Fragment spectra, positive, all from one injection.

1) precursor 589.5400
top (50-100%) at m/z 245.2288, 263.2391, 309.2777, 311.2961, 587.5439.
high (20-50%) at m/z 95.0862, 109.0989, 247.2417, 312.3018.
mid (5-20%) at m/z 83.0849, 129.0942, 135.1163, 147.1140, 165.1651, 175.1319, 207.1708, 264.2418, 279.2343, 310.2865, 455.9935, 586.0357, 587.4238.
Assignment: Small ions: 165.1651 C12H21+, 95.0862 C7H11+. Elutes at 548 s.

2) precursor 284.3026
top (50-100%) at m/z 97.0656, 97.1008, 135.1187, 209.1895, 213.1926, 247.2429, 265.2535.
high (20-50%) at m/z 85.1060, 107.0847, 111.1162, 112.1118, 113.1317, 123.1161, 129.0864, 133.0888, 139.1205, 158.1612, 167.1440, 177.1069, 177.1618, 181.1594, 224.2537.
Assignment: Unknown. Elutes at 467 s.

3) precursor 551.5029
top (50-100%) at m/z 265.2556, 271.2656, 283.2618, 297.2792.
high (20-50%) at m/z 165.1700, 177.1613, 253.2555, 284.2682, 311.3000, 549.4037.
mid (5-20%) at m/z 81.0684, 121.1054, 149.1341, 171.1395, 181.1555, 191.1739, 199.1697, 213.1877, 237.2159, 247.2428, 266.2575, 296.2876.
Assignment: Ion formula probably C35H67O4+. Much of the strong signal is not assigned to this ion. Elutes at 560 s.

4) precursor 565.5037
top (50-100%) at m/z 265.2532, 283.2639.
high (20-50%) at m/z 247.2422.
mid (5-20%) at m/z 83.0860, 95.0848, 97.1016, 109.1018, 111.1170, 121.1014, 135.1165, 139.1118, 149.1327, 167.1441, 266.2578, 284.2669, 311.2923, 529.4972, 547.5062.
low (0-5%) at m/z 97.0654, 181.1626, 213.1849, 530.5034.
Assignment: Small ions: 167.1441 C11H19O+, 149.1327 C11H17+, 135.1165 C10H15+, 121.1014 C9H13+, 111.1170 C8H15+, 109.1018 C8H13+, 97.1016 C7H13+, 83.0860 C6H11+. Elutes at 512 s.

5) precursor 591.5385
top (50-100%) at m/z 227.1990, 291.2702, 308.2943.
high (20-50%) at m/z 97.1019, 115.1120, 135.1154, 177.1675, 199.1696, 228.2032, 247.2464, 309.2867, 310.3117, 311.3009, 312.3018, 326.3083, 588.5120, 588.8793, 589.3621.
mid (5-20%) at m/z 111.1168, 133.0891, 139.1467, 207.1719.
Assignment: Ion formula probably C38H71O4+. A better scan would help confirm this. Elutes at 515 s.

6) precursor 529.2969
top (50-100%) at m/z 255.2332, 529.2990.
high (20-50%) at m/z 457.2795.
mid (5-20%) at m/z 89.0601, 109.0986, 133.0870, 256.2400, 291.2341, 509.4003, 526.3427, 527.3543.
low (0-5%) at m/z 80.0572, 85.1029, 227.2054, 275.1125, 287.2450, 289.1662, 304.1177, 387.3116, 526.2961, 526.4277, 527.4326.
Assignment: Small ions: 89.0601 C4H9O2+. Elutes at 405 s.

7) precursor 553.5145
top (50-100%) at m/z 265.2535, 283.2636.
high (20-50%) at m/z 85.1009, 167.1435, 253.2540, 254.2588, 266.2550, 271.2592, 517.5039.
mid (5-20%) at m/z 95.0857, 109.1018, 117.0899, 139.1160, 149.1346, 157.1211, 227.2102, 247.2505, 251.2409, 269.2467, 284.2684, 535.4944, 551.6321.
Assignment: Small ions: 167.1435 C11H19O+, 109.1018 C8H13+, 95.0857 C7H11+, 85.1009 C6H13+. Elutes at 555 s.

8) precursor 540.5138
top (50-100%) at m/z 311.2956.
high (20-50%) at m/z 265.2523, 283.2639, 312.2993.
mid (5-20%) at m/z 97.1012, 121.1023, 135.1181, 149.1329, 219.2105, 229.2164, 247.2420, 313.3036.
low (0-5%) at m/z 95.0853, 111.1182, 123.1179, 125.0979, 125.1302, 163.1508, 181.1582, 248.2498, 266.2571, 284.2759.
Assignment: Small ions: 149.1329 C11H17+, 121.1023 C9H13+, 97.1012 C7H13+. Elutes at 608 s.

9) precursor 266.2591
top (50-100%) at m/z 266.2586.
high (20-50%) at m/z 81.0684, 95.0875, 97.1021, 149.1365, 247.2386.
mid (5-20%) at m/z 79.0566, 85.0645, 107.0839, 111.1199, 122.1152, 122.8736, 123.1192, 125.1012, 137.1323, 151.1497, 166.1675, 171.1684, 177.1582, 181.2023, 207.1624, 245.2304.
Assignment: Small ions: 137.1323 C10H17+, 97.1021 C7H13+. Elutes at 472 s.

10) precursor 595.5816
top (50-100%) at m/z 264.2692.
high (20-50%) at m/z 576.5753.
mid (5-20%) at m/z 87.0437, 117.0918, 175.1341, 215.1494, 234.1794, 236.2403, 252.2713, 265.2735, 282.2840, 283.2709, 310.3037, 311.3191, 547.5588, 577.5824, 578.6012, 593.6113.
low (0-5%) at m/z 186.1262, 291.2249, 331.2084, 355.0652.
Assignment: Small ions: 117.0918 C6H13O2+, 87.0437 C4H7O2+. Elutes at 561 s.

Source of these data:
Sample origin: Homo sapiens
MS platform: maXis
Study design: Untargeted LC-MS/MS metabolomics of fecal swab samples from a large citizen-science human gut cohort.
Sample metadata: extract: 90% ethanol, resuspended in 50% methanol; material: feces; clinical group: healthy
Project: AmericanGut3K dataset
